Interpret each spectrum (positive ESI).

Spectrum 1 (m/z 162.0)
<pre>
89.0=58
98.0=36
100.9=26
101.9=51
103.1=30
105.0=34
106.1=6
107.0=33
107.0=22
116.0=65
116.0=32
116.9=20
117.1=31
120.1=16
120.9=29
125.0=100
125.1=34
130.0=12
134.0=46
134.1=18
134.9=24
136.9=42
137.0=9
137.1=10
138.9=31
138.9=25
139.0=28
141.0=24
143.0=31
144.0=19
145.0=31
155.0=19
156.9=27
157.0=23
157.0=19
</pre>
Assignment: Reads as inorganic or metal-containing ion. Confidence 0.65. RT = 3.5 min

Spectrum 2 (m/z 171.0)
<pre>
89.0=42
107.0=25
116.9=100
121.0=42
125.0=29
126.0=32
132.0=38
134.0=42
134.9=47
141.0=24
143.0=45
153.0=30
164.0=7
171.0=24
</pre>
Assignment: Reads as inorganic or metal-containing ion. Confidence 0.65. RT = 4.2 min

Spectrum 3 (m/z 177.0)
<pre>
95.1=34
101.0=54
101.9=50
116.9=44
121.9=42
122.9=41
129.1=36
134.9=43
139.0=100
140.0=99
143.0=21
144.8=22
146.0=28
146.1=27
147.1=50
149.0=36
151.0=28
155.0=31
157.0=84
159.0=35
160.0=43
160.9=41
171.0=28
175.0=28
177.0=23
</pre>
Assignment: Reads as inorganic or metal-containing ion. Confidence 0.65. RT = 5.2 min

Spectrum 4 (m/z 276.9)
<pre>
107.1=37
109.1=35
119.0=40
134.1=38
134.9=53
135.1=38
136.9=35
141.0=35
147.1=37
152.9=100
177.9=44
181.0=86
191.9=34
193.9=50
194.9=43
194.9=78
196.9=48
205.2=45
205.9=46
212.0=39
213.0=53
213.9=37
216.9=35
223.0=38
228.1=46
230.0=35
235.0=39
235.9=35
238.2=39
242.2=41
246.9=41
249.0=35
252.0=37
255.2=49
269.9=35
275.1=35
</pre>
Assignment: Reads as inorganic or metal-containing ion. Confidence 0.65. RT = 5.7 min

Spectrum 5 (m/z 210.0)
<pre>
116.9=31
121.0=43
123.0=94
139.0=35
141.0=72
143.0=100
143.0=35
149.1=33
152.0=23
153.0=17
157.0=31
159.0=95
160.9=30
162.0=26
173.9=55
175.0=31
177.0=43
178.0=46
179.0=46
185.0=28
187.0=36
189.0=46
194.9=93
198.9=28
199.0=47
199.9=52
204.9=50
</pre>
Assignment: Reads as inorganic or metal-containing ion. Confidence 0.65. RT = 5.7 min

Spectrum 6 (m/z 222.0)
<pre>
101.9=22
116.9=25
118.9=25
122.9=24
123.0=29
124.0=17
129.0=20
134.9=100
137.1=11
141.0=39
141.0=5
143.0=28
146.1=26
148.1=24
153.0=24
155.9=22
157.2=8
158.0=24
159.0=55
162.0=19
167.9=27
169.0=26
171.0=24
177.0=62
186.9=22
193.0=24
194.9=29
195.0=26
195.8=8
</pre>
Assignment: Reads as inorganic or metal-containing ion. Confidence 0.65. RT = 5.2 min

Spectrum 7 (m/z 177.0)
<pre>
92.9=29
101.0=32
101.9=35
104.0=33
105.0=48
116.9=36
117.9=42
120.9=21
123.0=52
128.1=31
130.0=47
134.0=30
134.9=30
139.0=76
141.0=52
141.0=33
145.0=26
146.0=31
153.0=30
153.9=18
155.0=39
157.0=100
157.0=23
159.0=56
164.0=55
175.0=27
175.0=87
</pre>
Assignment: Reads as inorganic or metal-containing ion. Confidence 0.65. RT = 4.8 min

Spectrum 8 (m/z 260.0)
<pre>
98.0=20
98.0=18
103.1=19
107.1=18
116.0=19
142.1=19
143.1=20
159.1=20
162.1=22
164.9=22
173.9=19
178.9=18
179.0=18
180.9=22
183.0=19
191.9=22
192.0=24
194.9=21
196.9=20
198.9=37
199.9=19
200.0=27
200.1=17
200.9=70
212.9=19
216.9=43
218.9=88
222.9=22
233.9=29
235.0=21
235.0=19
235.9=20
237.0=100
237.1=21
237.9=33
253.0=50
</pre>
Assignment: Reads as inorganic or metal-containing ion. Confidence 0.65. RT = 5.4 min

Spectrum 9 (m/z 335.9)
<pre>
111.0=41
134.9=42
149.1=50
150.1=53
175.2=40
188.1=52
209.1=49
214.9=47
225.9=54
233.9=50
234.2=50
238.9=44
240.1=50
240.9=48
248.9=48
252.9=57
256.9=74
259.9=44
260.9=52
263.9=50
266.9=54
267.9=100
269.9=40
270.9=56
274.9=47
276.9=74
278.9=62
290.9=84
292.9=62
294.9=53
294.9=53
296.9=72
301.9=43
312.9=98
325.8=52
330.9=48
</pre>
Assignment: Reads as inorganic or metal-containing ion. Confidence 0.65. RT = 5.2 min

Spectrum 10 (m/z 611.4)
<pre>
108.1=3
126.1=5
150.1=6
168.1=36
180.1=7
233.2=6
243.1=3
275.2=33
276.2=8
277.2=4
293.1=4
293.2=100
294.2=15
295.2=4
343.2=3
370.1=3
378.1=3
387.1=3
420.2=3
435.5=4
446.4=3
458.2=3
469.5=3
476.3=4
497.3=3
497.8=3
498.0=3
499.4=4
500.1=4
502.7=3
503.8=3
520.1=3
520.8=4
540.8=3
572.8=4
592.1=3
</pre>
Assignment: C33H47N4O7+; most likely C33H46N4O7 as [M+H]+. No structure assigned. Likely class: Tetrapyrroles and derivatives. This scan alone may not settle the call. Confidence 0.79. RT = 4.8 min

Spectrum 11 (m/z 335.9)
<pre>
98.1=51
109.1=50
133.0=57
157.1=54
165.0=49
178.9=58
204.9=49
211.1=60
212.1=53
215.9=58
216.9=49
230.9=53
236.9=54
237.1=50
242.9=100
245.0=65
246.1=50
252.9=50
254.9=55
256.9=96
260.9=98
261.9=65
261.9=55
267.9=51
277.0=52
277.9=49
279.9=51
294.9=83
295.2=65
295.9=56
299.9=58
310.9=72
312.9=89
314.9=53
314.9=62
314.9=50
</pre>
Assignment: Reads as inorganic or metal-containing ion. Confidence 0.65. RT = 4.5 min

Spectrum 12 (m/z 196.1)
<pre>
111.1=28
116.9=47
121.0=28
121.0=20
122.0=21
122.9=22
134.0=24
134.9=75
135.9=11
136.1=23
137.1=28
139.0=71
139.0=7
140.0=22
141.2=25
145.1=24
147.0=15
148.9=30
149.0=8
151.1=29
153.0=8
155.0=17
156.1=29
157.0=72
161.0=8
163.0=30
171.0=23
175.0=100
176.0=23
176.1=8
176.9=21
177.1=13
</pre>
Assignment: Best ion formula, uncertain: C10H14NO3+. RT = 3.6 min

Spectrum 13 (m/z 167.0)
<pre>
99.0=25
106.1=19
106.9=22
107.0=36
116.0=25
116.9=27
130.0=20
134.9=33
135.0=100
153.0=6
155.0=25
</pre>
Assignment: Reads as inorganic or metal-containing ion. Confidence 0.65. RT = 3.4 min

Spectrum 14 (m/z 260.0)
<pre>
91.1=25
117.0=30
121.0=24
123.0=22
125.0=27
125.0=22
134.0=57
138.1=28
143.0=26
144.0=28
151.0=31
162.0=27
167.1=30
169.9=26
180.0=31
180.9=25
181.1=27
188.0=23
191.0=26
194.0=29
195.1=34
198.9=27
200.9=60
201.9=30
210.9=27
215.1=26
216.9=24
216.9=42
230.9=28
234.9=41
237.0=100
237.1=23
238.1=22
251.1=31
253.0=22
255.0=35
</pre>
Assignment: Reads as inorganic or metal-containing ion. Confidence 0.65. RT = 4.4 min

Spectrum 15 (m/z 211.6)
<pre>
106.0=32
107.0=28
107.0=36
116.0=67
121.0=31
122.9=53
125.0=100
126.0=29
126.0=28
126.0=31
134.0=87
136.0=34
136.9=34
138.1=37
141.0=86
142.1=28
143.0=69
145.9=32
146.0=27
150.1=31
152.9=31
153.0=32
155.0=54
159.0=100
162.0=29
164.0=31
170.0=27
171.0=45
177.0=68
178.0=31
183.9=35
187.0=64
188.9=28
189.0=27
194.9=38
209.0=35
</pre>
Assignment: Reads as inorganic or metal-containing ion. Confidence 0.65. RT = 3.6 min
